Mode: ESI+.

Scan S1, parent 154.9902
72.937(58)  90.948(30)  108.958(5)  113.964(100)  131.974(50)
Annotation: Likely inorganic or metal-containing ion. Observed at 7.7 min.

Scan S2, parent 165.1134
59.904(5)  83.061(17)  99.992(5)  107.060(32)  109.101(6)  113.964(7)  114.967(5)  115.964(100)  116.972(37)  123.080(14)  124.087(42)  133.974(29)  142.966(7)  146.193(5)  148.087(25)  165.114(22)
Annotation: Best ion formula, uncertain: C8H13N4+. Observed at 7.9 min.

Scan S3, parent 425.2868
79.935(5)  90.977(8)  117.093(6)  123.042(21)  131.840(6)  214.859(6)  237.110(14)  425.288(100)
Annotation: Ion formula C22H42NaO6+; adduct and structure open. This scan alone may not settle the call. Observed at 7.9 min.
Fragment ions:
- 425.288 C22H42NaO6+ (precursor)
- 237.110 C11H18NaO4+ (C11H24O2 lost)
- 123.042 C5H8NaO2+
Ranked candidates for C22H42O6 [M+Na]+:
- Span 40, CCCCCCCCCCCCCCCC(=O)OCC(O)C1OCC(O)C1O 0.24
- other 0.76

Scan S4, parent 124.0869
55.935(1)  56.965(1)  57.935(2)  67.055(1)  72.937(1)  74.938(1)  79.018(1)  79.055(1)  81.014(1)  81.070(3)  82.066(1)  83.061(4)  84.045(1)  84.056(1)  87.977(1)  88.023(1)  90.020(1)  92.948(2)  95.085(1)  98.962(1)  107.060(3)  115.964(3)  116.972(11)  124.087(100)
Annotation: Ion formula C6H10N3+; adduct and structure open. Observed at 8.0 min.

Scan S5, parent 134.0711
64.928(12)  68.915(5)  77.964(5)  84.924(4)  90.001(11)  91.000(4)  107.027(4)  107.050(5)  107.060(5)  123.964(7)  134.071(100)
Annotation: Best ion formula, uncertain: C7H8N3+. This scan alone may not settle the call. Observed at 8.0 min.

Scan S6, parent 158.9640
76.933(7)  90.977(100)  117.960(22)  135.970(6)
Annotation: Likely inorganic or metal-containing ion. Observed at 8.1 min.

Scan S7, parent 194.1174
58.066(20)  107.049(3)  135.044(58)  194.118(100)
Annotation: [M]+ of C11H16NO2; best candidate, uncertain: (4-carboxyphenyl)methyl-trimethylazanium, C[N+](C)(C)Cc1ccc(C(=O)O)cc1. Observed at 8.2 min.
Fragment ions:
- 194.118 C11H16NO2+ (precursor)
- 135.044 C8H7O2+ (C3H9N lost)
- 107.049 C7H7O+ (C4H9NO lost)
- 58.066 C3H8N+ (C8H8O2 lost)
Ranked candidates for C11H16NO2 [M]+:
- (4-carboxyphenyl)methyl-trimethylazanium, C[N+](C)(C)Cc1ccc(C(=O)O)cc1 0.58
- (3-carboxyphenyl)methyl-trimethylazanium, C[N+](C)(C)Cc1cccc(C(=O)O)c1 0.06
- other 0.36

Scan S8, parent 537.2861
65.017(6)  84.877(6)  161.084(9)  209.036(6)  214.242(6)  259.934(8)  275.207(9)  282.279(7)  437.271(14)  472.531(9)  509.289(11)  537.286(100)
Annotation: Best ion formula, uncertain: C33H37N4O3+. This scan alone may not settle the call. Observed at 8.2 min.

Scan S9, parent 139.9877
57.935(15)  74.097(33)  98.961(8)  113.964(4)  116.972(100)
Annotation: Likely inorganic or metal-containing ion. Observed at 8.2 min.

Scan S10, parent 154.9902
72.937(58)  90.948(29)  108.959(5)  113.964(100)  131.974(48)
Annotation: Likely inorganic or metal-containing ion. Observed at 8.3 min.

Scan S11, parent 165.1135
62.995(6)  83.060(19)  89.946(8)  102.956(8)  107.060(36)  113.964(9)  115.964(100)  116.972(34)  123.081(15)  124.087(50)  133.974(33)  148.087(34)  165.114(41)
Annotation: Best ion formula, uncertain: C8H13N4+. Observed at 8.4 min.

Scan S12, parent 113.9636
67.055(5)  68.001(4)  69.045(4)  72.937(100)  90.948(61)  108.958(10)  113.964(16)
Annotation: Likely iron adduct ion: FeC2H4NO+. Observed at 8.4 min.

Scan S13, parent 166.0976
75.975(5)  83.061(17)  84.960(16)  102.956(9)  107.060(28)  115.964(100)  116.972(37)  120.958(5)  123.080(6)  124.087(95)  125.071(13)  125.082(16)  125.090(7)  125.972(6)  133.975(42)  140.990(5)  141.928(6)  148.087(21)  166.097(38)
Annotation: C8H12N3O+; most likely C8H11N3O as [M+H]+. No structure assigned. Observed at 8.5 min.

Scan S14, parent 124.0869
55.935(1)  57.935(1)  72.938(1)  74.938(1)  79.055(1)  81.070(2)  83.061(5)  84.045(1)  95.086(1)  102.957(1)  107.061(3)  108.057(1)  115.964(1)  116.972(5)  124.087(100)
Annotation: Ion formula C6H10N3+; adduct and structure open. Observed at 8.5 min.

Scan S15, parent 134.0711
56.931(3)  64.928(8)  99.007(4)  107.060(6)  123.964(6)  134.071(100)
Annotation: Ion formula C7H8N3+; adduct and structure open. This scan alone may not settle the call. Observed at 8.6 min.

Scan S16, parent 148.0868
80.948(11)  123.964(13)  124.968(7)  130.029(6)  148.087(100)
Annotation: Best ion formula, uncertain: C8H10N3+. This scan alone may not settle the call. Observed at 8.6 min.

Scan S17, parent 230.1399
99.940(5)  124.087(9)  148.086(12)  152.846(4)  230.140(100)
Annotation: Ion formula C12H16N5+; adduct and structure open. This scan alone may not settle the call. Observed at 8.6 min.
Fragment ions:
- 230.140 C12H16N5+ (precursor)
- 148.086 C8H10N3+ (C4H6N2 lost)
- 124.087 C6H10N3+ (C6H6N2 lost)

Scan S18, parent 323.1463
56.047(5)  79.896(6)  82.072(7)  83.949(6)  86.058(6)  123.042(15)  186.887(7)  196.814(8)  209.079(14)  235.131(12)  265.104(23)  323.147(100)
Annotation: Best ion formula, uncertain: C15H24NaO6+. Observed at 8.7 min.
Fragment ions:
- 323.147 C15H24NaO6+ (precursor)
- 265.104 C12H18NaO5+ (C3H6O lost)
- 235.131 C12H20NaO3+ (C3H4O3 lost)
- 209.079 C9H14NaO4+ (C6H10O2 lost)
- 123.042 C5H8NaO2+

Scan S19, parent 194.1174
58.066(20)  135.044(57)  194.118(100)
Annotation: [M]+ of C11H16NO2; best candidate, uncertain: (4-carboxyphenyl)methyl-trimethylazanium, C[N+](C)(C)Cc1ccc(C(=O)O)cc1. Observed at 8.7 min.
Fragment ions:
- 194.118 C11H16NO2+ (precursor)
- 135.044 C8H7O2+ (C3H9N lost)
- 58.066 C3H8N+ (C8H8O2 lost)
Ranked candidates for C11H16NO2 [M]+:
- (4-carboxyphenyl)methyl-trimethylazanium, C[N+](C)(C)Cc1ccc(C(=O)O)cc1 0.58
- (3-carboxyphenyl)methyl-trimethylazanium, C[N+](C)(C)Cc1cccc(C(=O)O)c1 0.06
- other 0.36

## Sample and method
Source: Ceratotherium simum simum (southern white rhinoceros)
Instrument: Q Exactive
Method: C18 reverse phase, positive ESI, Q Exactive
Extract: methanol-water (1:1)
Latitude and longitude as deposited: 32.88 N, 117.23 W
Sex: female
Setting: zoo
Material: feces
Health: healthy
Study: SD Zoo - Rhino fecal samples 2019
Tags: Rhino, fecal
Repository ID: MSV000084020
